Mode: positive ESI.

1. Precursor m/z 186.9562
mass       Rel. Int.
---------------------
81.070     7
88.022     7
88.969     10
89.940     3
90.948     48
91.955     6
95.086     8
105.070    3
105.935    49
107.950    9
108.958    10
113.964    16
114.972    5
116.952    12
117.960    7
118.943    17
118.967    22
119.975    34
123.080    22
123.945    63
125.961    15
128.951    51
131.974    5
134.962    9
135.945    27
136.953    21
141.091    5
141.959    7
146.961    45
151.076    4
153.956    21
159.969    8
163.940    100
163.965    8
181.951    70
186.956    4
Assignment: Likely inorganic or metal-containing ion. Retention time: 436 s.

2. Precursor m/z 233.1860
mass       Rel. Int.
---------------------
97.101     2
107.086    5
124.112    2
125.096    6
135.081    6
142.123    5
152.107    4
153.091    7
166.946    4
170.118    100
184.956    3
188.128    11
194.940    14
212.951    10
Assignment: Precursor loses C2H7N to 188.128. Fragments: 188.128 C9H18NO3+, 170.118 C9H16NO2+, 142.123 C8H16NO+, 125.096 C8H13O+, 107.086 C8H11+. Likely formula C11H21NO3 ([M+NH4]+, ion C11H25N2O3+). Retention time: 433 s.
Structure candidates for C11H21NO3 [M+NH4]+, most likely first: CN(C)C(=O)CCCCCCCC(=O)O (in silico): 0.08; ethyl 9-amino-9-oxononanoate, CCOC(=O)CCCCCCCC(N)=O: 0.06; not listed: 0.86

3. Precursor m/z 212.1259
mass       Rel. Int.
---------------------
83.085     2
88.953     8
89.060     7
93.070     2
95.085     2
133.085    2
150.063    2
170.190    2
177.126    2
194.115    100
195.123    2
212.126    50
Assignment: Precursor loses H2O to 194.115. Main product ions: 194.115 C9H17NNaO2+, 89.060 C4H9O2+. Tentative composition C9H19NNaO3+. Retention time: 446 s.

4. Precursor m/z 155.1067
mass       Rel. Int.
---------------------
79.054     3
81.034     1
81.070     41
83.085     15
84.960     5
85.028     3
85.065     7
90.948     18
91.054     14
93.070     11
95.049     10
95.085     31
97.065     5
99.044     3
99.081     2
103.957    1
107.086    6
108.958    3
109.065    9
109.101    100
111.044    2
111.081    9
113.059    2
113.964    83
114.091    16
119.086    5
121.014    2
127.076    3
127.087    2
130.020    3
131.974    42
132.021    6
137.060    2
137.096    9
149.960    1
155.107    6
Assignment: Precursor loses CH2O2 to 109.101, C2H4O2 to 95.085. Likely formula C9H14O2 ([M+H]+, ion C9H15O2+). Retention time: 447 s.
Structure candidates for C9H14O2 [M+H]+, most likely first: 4-Oxo-2-nonenal, CCCCCC(=O)C=CC=O: 0.06; 5-pentyl-3H-furan-2-one, CCCCCC1=CCC(=O)O1: 0.06; 2-propan-2-ylcyclohexane-1,4-dione, CC(C)C1CC(=O)CCC1=O: 0.03; not listed: 0.85

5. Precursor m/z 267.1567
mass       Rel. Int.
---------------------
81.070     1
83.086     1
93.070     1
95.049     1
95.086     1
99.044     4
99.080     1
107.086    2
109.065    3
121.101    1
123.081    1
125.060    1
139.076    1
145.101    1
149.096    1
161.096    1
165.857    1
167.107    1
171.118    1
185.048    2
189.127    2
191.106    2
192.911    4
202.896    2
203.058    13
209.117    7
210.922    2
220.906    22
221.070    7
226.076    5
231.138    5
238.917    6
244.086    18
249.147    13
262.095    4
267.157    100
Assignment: Precursor loses H2O to 249.147. Composition C13H24NaO4+; not identified further. This scan alone may not settle the call. Retention time: 429 s.

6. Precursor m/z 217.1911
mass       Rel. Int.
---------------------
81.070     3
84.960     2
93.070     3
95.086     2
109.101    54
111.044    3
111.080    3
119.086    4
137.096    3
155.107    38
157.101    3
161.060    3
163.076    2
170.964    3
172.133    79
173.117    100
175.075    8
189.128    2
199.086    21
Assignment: The ion at 109.101 would be the monomer if this is a proton-bound dimer. Precursor loses C2H7N to 172.133. Fragments with one fitting formula: 172.133 C9H18NO2+, 109.101 C8H13+. Retention time: 447 s.

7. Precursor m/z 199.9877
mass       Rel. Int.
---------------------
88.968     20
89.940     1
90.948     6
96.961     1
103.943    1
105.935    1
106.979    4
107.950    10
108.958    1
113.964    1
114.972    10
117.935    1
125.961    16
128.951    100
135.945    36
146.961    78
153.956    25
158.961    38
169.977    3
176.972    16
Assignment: Likely inorganic or metal-containing ion. Retention time: 435 s.

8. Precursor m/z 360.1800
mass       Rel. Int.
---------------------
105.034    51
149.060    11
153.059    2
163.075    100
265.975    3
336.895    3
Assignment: Assigned ions: 163.075 C10H11O2+, 149.060 C9H9O2+, 105.034 C7H5O+. Tentative composition C20H26NO5+. Retention time: 431 s.
Structure candidates for C20H22O5 [M+NH4]+, most likely first: Di(propylene glycol) dibenzoate, CC(COCC(C)OC(=O)c1ccccc1)OC(=O)c1ccccc1: 0.29; 2-(2-benzoyloxypropoxy)propyl benzoate, CC(COC(=O)c1ccccc1)OCC(C)OC(=O)c1ccccc1: 0.19; 2-(1-benzoyloxypropan-2-yloxy)propyl benzoate, CC(COC(=O)c1ccccc1)OC(C)COC(=O)c1ccccc1: 0.06; 3-(3-benzoyloxypropoxy)propyl benzoate, O=C(OCCCOCCCOC(=O)c1ccccc1)c1ccccc1: 0.04; not listed: 0.42

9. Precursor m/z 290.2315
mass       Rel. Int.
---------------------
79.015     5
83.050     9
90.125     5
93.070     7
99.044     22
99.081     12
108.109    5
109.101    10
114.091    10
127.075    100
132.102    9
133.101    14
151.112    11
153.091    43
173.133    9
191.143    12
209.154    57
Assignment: Assigned ions: 209.154 C13H21O2+, 191.143 C13H19O+, 153.091 C9H13O2+, 133.101 C10H13+, 127.075 C7H11O2+, 99.044 C5H7O2+. Tentative composition C15H32NO4+. Retention time: 414 s.

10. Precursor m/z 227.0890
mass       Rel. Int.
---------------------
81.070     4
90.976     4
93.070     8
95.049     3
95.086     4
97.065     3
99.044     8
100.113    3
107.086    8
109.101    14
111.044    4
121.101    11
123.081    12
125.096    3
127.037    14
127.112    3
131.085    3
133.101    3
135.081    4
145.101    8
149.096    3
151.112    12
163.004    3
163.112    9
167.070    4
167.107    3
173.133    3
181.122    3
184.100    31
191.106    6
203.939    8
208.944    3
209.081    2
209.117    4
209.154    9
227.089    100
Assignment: Tentative composition C9H16NaO5+. This spectrum alone may not be enough to confirm it. Retention time: 444 s.

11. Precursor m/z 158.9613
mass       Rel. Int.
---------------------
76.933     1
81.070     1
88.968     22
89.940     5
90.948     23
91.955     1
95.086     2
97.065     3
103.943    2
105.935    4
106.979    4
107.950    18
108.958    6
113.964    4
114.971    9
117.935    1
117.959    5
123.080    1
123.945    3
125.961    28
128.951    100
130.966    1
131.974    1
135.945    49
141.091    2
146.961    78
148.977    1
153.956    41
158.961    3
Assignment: Likely inorganic or metal-containing ion. Retention time: 427 s.

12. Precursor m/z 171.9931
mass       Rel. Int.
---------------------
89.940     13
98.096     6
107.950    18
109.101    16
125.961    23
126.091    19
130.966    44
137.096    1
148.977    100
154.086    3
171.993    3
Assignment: Likely inorganic or metal-containing ion. Retention time: 428 s.

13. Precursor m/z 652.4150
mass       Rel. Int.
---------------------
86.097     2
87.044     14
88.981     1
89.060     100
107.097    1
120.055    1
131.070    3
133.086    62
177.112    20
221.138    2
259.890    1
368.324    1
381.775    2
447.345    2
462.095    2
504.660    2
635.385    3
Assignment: Main product ions: 133.086 C6H13O3+, 89.060 C4H9O2+. Likely HO-PEG14-OH, OCCOCCOCCOCCOCCOCCOCCOCCOCCOCCOCCOCCOCCOCCO (C28H58O15, [M+NH4]+). Retention time: 421 s.
Structure candidates for C28H58O15 [M+NH4]+, most likely first: HO-PEG14-OH, OCCOCCOCCOCCOCCOCCOCCOCCOCCOCCOCCOCCOCCOCCO: 0.85; not listed: 0.15

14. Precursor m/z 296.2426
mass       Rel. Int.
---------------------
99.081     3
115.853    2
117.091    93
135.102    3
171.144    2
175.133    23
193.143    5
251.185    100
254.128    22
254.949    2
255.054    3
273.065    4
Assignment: Precursor loses C2H7N to 251.185. Fragment formulas: 251.185 C12H27O5+, 193.143 C9H21O4+, 117.091 C6H13O2+. Tentatively CCOCC(C)OCC(C)OCC(C)OCC(C)O (C14H30O5, [M+NH4]+). Likely class: Organooxygen compounds. Retention time: 438 s.
Structure candidates for C14H30O5 [M+NH4]+, most likely first: CCOCC(C)OCC(C)OCC(C)OCC(C)O: 0.62; 2-[2-[2-(2-ethoxypropoxy)propoxy]propoxy]propan-1-ol, CCOC(C)COC(C)COC(C)COC(C)CO: 0.06; not listed: 0.32

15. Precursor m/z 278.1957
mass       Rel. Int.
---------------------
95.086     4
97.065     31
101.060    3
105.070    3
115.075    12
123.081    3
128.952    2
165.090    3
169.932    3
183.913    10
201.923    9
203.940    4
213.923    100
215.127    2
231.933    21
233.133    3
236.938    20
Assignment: Tentative composition C13H28NO5+. Another ion of the same compound would help confirm this. Much of the strong signal is not assigned to this ion. Retention time: 424 s.

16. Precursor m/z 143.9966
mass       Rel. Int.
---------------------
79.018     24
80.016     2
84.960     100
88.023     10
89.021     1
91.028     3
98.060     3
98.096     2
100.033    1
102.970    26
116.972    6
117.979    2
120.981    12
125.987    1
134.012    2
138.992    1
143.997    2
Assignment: Reads as calcium adduct ion (CaC3H6NO3+). Retention time: 438 s.
